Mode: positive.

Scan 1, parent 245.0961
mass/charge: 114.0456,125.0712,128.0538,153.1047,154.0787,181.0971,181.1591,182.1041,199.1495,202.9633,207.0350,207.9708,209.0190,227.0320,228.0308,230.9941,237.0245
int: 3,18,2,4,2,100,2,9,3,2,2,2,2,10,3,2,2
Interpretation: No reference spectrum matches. Formula candidates: C10H17N2O3S+ 0.17. It comes off at 7.9 min.

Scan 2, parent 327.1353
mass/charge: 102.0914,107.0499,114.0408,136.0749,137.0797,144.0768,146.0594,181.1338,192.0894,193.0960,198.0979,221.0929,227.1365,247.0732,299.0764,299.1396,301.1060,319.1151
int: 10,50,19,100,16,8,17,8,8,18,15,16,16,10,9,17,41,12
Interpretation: Likely formula C18H18N2O4 ([M+H]+, ion C18H19N2O4+). This scan alone may not settle the call. Estimated probability 0.74. It comes off at 8.4 min.
Candidates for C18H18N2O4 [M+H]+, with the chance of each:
- O=C1NC(Cc2ccc(O)cc2)C(=O)NC1Cc1ccc(O)cc1, p=33%
- none of these, p=67%
Peaks:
- 102.0914 C5H12NO+
- 107.0499 C7H7O+
- 136.0749 C8H10NO+
- 146.0594 C9H8NO+
- 193.0960 C10H13N2O2+
- 221.0929 C11H13N2O3+
- 299.1396 C17H19N2O3+ (CO lost)

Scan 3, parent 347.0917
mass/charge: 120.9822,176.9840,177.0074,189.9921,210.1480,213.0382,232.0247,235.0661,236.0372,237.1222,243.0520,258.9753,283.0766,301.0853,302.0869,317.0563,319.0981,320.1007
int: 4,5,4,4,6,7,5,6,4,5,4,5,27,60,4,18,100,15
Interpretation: Ion formula probably C21H15O5+. Estimated probability 0.75. It comes off at 9.0 min.
Peaks:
- 283.0766 C20H11O2+ (CH2O2 + H2O lost)
- 301.0853 C20H13O3+ (CH2O2 lost)
- 319.0981 C20H15O4+ (CO lost)

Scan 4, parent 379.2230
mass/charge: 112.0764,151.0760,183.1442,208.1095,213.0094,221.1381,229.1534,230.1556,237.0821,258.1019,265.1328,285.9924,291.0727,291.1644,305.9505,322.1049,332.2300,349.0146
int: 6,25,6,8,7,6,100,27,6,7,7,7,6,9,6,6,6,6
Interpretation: Ion formula probably C20H31N2O5+. Estimated probability 0.57. It comes off at 8.2 min.
Peaks:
- 112.0764 C6H10NO+
- 151.0760 C9H11O2+
- 229.1534 C11H21N2O3+
- 265.1328 C17H17N2O+

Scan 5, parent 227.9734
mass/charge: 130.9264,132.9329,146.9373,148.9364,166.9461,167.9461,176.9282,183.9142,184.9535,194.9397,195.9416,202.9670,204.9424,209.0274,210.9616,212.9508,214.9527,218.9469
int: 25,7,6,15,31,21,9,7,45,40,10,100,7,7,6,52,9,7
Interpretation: Likely inorganic or metal-containing ion. This scan alone may not settle the call. Estimated probability 0.68. It comes off at 5.8 min.

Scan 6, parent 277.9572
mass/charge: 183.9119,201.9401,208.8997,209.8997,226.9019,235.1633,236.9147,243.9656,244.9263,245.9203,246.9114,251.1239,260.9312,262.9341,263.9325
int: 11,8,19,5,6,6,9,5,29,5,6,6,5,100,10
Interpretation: Likely inorganic or metal-containing ion. Estimated probability 0.80. It comes off at 6.3 min.

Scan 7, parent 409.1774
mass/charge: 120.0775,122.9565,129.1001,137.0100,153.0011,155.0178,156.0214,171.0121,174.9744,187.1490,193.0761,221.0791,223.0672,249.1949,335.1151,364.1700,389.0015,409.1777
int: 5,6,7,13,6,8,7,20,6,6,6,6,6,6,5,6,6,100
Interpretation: Ion formula probably C21H26N2NaO5+. This ion alone may not settle the call. Estimated probability 0.52. It comes off at 10.5 min.
Peaks:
- 120.0775 C6H11NNa+
- 187.1490 C14H19+
- 193.0761 C13H9N2+
- 223.0672 C8H12N2NaO4+
- 409.1777 C21H26N2NaO5+ precursor

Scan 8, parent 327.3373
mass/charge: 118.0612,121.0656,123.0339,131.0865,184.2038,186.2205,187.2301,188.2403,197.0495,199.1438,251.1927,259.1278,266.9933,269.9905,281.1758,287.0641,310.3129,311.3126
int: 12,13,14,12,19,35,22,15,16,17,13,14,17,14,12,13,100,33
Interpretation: Ion formula probably C20H43N2O+. It comes off at 10.3 min.

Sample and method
Organism listed for the study: Colostethus panamansis
Instrument: maXis
Setting: ventral skin
Extract: ethyl acetate
Medium: R2A broth
Study: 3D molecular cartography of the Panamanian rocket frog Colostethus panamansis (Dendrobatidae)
Keywords: Colostethus panamansis, 3D molecular cartography, skin-associated bacteria
